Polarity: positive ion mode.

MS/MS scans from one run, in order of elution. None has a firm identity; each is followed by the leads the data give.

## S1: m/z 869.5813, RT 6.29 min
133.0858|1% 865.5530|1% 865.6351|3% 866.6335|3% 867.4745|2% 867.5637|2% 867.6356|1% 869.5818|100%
Best ion formula, uncertain: C42H86NaO16+. Another ion of the same compound would help confirm this.

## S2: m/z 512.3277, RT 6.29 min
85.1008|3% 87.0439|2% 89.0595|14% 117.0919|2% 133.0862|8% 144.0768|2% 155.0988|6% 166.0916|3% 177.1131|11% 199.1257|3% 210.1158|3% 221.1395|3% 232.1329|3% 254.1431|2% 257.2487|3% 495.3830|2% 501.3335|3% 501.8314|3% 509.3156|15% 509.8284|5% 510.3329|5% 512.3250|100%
Low-mass fragments fit 133.0862 C6H13O3+, 89.0595 C4H9O2+, 87.0439 C4H7O2+, 85.1008 C6H13+.

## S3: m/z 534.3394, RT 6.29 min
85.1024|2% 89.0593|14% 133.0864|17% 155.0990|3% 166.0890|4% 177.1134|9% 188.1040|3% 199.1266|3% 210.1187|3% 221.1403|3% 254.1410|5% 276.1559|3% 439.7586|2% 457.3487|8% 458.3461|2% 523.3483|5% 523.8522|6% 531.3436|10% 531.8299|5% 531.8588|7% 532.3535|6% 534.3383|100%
Low-mass fragments fit 133.0864 C6H13O3+, 89.0593 C4H9O2+.

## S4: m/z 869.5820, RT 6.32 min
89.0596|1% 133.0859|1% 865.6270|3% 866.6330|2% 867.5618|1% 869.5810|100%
Best ion formula, uncertain: C42H86NaO16+. Another ion of the same compound would help confirm this.

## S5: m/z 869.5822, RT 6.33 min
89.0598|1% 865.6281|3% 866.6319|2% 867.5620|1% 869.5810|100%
Best ion formula, uncertain: C42H86NaO16+. Another ion of the same compound would help confirm this.

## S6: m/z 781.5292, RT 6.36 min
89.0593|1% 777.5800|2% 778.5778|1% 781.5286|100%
Best ion formula, uncertain: C38H78NaO14+. Another ion of the same compound would help confirm this.

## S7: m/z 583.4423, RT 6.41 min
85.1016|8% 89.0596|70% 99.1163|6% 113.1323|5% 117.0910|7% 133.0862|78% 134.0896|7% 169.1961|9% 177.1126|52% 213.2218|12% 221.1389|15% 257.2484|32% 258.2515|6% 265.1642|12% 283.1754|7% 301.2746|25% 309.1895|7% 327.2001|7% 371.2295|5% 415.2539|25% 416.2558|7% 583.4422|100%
Tentatively Polidocanol, CCCCCCCCCCCCOCCOCCOCCOCCOCCOCCOCCOCCOCCO or a related isomer (C30H62O10, [M+H]+). Class: Organooxygen compounds.
Structure candidates for C30H62O10 [M+H]+, most likely first: Polidocanol, CCCCCCCCCCCCOCCOCCOCCOCCOCCOCCOCCOCCOCCO (0.58); other (0.42)
Fragment ions: m/z 85.1016 C6H13+; m/z 89.0596 C4H9O2+; m/z 99.1163 C7H15+; m/z 113.1323 C8H17+; m/z 117.0910 C6H13O2+; m/z 133.0862 C6H13O3+; m/z 177.1126 C8H17O4+; m/z 213.2218 C14H29O+; m/z 221.1389 C10H21O5+; m/z 265.1642 C12H25O6+; m/z 283.1754 C12H27O7+; m/z 301.2746 C18H37O3+; m/z 309.1895 C14H29O7+; m/z 327.2001 C14H31O8+; m/z 415.2539 C18H39O10+; m/z 583.4422 C30H63O10+ precursor

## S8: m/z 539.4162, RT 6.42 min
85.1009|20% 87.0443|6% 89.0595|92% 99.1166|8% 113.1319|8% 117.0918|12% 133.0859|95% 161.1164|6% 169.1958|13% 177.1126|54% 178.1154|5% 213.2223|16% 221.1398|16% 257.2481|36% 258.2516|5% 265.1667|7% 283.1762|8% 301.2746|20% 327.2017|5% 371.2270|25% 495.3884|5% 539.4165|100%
Tentatively Octaethylene glycol monododecyl ether, CCCCCCCCCCCCOCCOCCOCCOCCOCCOCCOCCOCCO or a related isomer (C28H58O9, [M+H]+).
Structure candidates for C28H58O9 [M+H]+, most likely first: Octaethylene glycol monododecyl ether, CCCCCCCCCCCCOCCOCCOCCOCCOCCOCCOCCOCCO (0.51); other (0.49)
Fragment ions: m/z 85.1009 C6H13+; m/z 87.0443 C4H7O2+; m/z 89.0595 C4H9O2+; m/z 99.1166 C7H15+; m/z 113.1319 C8H17+; m/z 133.0859 C6H13O3+; m/z 161.1164 C8H17O3+; m/z 169.1958 C12H25+; m/z 177.1126 C8H17O4+; m/z 257.2481 C16H33O2+; m/z 327.2017 C14H31O8+; m/z 371.2270 C16H35O9+; m/z 495.3884 C26H55O8+ (C2H4O lost); m/z 539.4165 C28H59O9+ precursor
